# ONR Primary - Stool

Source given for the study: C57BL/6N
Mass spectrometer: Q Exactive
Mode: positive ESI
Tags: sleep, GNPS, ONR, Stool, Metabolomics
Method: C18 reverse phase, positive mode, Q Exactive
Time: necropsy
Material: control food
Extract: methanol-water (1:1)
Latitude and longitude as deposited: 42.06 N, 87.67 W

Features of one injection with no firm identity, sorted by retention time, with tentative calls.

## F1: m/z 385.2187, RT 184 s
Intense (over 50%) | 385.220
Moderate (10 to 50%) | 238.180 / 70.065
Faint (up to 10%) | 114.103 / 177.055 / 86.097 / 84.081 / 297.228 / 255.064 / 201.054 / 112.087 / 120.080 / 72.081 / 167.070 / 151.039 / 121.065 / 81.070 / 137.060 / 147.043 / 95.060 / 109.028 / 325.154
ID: Fragments with one fitting formula: 137.060 C8H9O2+, 121.065 C8H9O+, 120.080 C8H10N+, 114.103 C5H12N3+, 112.087 C5H10N3+, 109.028 C6H5O2+, 95.060 C5H7N2+, 86.097 C5H12N+, 84.081 C5H10N+, 81.070 C6H9+, 72.081 C4H10N+, 70.065 C4H8N+. Formula candidates: C16H29N6O5+ 0.19. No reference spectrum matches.

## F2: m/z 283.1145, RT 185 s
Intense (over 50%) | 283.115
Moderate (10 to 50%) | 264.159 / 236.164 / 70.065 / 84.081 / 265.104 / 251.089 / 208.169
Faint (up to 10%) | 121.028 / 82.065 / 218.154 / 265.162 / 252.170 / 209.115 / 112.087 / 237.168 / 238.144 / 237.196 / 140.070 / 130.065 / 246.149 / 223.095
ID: Neutral losses: H2O to 265.104, CH4O to 251.089, C2H2O3 to 209.115. Fragments with one fitting formula: 140.070 C7H10NO2+, 112.087 C5H10N3+, 82.065 C5H8N+, 70.065 C4H8N+. Formula: undetermined. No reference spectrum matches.

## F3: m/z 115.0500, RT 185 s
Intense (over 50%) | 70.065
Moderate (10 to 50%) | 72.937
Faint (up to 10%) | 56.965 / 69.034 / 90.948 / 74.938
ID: Tentative composition C4H7N2O2+. This spectrum alone may not be enough to confirm it. Some main peaks are unassigned, so the spectrum may be mixed.
